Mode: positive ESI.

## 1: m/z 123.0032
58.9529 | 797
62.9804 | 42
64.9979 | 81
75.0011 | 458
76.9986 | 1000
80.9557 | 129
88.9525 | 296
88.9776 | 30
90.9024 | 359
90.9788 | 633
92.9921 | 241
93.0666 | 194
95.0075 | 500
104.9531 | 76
Reads as inorganic or metal-containing ion. A better scan would help confirm this. Confidence 0.59. RT 8.6 min.

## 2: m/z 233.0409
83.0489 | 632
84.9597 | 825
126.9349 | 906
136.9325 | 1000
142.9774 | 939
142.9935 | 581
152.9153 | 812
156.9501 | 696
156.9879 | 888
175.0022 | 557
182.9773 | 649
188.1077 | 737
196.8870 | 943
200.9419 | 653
Ion formula probably C10H10NaO5+. Another ion of the same compound would help confirm this. Much of the strong signal is not assigned to this ion. RT 8.6 min.

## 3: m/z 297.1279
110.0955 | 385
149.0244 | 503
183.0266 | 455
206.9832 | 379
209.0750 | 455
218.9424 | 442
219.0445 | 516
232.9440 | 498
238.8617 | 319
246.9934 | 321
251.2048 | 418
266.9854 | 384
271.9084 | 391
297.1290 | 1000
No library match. No formula scored well. RT 8.7 min.

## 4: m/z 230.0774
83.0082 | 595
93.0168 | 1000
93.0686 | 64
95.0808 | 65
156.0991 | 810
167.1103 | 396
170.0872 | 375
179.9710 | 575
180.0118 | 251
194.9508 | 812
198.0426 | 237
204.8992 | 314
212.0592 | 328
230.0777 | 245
Ion formula probably C11H13NNaO3+. Another ion of the same compound would help confirm this. Much of the strong signal is not assigned to this ion. RT 8.7 min.

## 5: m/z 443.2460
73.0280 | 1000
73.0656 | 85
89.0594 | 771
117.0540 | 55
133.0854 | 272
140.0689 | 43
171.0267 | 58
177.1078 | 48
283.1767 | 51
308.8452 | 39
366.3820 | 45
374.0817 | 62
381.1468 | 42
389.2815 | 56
Ion formula probably C19H39O11+. A better scan would help confirm this. Confidence 0.74. RT 8.7 min.
Fragment ions: 73.0280 C3H5O2+; 73.0656 C4H9O+; 89.0594 C4H9O2+; 117.0540 C5H9O3+; 133.0854 C6H13O3+; 171.0267 C7H7O5+; 283.1767 C12H27O7+
Candidates for C19H38O11 [M+H]+, with the chance of each: O=COCCOCCOCCOCCOCCOCCOCCOCCOCCO (in silico) 0.11; O=C(O)CCOCCOCCOCCOCCOCCOCCOCCOCCO 0.03; something else 0.86

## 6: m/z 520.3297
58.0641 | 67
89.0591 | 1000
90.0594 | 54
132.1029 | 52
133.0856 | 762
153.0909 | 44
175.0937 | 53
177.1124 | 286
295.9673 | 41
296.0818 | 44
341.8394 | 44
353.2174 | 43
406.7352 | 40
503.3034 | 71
The ion is C22H50NO12+. A better scan would help confirm this. Confidence 0.94. RT 8.8 min.
Fragment ions: 89.0591 C4H9O2+; 133.0856 C6H13O3+; 153.0909 C9H13O2+; 175.0937 C8H15O4+; 177.1124 C8H17O4+; 503.3034 C22H47O12+ (loss of NH3)

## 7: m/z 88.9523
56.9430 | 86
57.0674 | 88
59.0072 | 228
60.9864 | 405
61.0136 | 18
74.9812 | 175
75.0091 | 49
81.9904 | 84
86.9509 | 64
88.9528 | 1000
Reads as inorganic or metal-containing ion. A better scan would help confirm this. Confidence 0.76. RT 8.8 min.

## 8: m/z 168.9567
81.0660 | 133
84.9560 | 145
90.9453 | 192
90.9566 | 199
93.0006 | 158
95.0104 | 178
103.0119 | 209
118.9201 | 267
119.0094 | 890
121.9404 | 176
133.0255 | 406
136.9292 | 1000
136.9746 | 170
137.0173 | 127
Reads as inorganic or metal-containing ion. A better scan would help confirm this. Confidence 0.78. RT 8.8 min.

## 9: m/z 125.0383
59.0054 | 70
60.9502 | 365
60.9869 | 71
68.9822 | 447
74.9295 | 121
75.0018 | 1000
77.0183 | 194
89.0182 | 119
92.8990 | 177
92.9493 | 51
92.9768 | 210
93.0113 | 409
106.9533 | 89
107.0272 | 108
Probably not a sample metabolite as such: aluminium adduct ion, AlC2H10O4+. Confidence 0.68. RT 8.8 min.

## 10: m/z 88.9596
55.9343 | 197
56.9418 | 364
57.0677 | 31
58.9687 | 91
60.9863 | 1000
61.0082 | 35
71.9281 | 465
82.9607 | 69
Reads as inorganic or metal-containing ion. Confidence 0.80. RT 8.8 min.

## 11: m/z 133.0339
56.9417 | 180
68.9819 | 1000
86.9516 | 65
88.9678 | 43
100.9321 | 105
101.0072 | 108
Probably not a sample metabolite as such: magnesium adduct ion, MgC3H9O4+. Confidence 0.74. RT 8.9 min.

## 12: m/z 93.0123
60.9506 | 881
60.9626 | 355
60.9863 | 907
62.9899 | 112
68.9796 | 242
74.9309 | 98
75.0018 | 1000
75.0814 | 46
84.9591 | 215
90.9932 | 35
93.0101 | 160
Ion formula probably CH5N2OS+. The call may need more than this one scan. Confidence 0.52. RT 8.9 min.

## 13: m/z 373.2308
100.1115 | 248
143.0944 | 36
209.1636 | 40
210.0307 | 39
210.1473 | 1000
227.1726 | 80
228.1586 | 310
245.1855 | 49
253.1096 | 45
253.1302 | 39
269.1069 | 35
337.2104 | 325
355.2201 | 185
[M+H]+ of C18H32N2O6; best candidate, uncertain: O=C(O)CCCCC(=O)NCCCCCCNC(=O)CCCCC(=O)O. Confidence 0.65. RT 8.9 min.
Fragment ions: 100.1115 C6H14N+; 210.1473 C12H20NO2+; 227.1726 C12H23N2O2+; 228.1586 C12H22NO3+; 245.1855 C12H25N2O3+; 337.2104 C18H29N2O4+ (loss of 2 H2O); 355.2201 C18H31N2O5+ (loss of H2O)
Candidates for C18H32N2O6 [M+H]+, with the chance of each: O=C(O)CCCCC(=O)NCCCCCCNC(=O)CCCCC(=O)O 0.65; CC1(C)OC(=O)N(CCCCCCN2C(=O)OC(C)(C)C2(C)O)C1(C)O 0.04; something else 0.31

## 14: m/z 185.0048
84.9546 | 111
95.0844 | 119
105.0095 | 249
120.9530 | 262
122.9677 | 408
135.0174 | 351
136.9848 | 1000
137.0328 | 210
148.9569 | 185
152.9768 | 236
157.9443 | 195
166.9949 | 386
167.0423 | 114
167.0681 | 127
Reads as inorganic or metal-containing ion. Confidence 0.80. RT 9.0 min.

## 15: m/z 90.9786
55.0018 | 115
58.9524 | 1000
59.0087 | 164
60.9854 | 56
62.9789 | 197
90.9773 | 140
Reads as inorganic or metal-containing ion. Confidence 0.80. RT 9.0 min.

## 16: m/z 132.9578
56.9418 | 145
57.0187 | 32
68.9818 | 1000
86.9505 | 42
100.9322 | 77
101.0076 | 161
Reads as inorganic or metal-containing ion. Confidence 0.80. RT 9.0 min.

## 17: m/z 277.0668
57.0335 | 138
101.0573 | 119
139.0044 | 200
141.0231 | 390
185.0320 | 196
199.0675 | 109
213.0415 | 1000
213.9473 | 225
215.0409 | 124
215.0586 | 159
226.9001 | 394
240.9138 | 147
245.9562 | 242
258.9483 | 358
Ion formula probably C12H14NaO6+. Another ion of the same compound would help confirm this. Much of the strong signal is not assigned to this ion. RT 9.0 min.

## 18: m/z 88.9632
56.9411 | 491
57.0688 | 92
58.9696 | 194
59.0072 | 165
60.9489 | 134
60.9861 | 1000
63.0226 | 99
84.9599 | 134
Reads as inorganic or metal-containing ion. Confidence 0.80. RT 9.1 min.

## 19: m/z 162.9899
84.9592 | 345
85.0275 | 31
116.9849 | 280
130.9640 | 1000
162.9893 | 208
Reads as inorganic or metal-containing ion. Confidence 0.80. RT 9.1 min.

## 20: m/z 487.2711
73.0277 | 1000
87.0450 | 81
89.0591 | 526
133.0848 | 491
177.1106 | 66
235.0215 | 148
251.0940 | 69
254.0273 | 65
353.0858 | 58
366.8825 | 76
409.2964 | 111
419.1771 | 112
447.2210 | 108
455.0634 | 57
Ion formula probably C21H43O12+. Another ion of the same compound would help confirm this. Confidence 0.73. RT 9.1 min.
Fragment ions: 73.0277 C3H5O2+; 87.0450 C4H7O2+; 89.0591 C4H9O2+; 133.0848 C6H13O3+; 177.1106 C8H17O4+

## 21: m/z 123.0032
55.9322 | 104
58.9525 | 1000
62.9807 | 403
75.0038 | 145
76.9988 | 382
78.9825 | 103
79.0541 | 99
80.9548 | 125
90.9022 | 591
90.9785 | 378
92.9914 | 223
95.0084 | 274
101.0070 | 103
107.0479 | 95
Reads as inorganic or metal-containing ion. A better scan would help confirm this. Confidence 0.70. RT 9.2 min.

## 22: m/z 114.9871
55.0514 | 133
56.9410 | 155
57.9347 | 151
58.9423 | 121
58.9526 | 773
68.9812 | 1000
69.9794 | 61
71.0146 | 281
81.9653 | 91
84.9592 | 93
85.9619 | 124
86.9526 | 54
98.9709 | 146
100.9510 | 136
Reads as inorganic or metal-containing ion. Confidence 0.80. RT 9.2 min.

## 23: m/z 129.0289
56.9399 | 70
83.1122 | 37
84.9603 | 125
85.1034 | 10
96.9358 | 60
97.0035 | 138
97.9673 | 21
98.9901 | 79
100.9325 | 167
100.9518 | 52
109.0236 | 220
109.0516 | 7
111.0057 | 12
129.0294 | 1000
Reads as inorganic or metal-containing ion. Confidence 0.80. RT 9.2 min.

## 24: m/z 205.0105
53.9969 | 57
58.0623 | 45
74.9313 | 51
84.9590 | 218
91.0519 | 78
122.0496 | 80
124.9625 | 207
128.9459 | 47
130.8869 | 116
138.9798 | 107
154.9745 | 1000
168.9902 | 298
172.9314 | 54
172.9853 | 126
Reads as inorganic or metal-containing ion. Confidence 0.80. RT 9.3 min.

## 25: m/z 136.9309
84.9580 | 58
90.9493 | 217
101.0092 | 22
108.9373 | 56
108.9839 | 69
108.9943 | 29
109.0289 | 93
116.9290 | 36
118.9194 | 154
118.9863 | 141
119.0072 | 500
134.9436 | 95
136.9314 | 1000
Reads as inorganic or metal-containing ion. Confidence 0.80. RT 9.4 min.

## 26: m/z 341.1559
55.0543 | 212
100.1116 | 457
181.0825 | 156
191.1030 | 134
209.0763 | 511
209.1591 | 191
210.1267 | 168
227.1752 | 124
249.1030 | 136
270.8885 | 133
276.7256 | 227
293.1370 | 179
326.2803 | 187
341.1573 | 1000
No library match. No formula scored well. RT 9.4 min.

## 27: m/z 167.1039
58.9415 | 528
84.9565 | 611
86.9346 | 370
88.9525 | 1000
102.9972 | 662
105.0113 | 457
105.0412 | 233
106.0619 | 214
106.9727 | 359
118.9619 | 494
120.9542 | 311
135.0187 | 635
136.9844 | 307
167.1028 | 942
Ion formula probably C8H16NaO2+. Another ion of the same compound would help confirm this. Much of the strong signal is not assigned to this ion. RT 9.5 min.

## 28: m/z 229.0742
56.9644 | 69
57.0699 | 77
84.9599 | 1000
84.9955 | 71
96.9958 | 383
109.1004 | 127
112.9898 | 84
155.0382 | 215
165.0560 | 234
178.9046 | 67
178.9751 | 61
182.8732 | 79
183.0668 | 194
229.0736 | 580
Probably not a sample metabolite as such: calcium adduct ion, CaC9H17O4+. Confidence 0.60. RT 9.5 min.

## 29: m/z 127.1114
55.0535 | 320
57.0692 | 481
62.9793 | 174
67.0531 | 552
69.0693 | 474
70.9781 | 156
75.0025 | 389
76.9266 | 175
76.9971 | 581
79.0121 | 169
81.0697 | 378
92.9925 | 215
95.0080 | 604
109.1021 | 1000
Likely formula C8H14O ([M+H]+, ion C8H15O+). Confidence 0.78. RT 9.5 min.
Fragment ions: 55.0535 C4H7+ (loss of C4H8O); 57.0692 C4H9+ (loss of C4H6O); 67.0531 C5H7+ (loss of C3H8O); 69.0693 C5H9+ (loss of C3H6O); 81.0697 C6H9+ (loss of C2H6O); 109.1021 C8H13+ (loss of H2O)
Candidates for C8H14O [M+H]+, with the chance of each: sulcatone, CC(=O)CCC=C(C)C 0.22; 5-Octen-2-one, CCC=CCCC(C)=O 0.07; 3,3-dimethylcyclohexan-1-one, CC1(C)CCCC(=O)C1 0.04; 5-Methyl-5-hepten-2-one, CC=C(C)CCC(C)=O 0.03; something else 0.64

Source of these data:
Source: Mus musculus
MS platform: 6545 Q-TOF LC/MS
Treatment: LPS ARDS plus IL10 engineered EVs
Material: bronchoalveolar lavage fluid
Latitude and longitude as deposited: 40.00 N, 83.02 W
Extract: chloroform-methanol-water (1:3:1)
Health: ARDS model
Study: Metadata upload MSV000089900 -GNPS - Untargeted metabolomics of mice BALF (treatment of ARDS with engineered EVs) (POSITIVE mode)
Keywords: BALF, Mouse, ARDS, Extracellular vesicles
Accession: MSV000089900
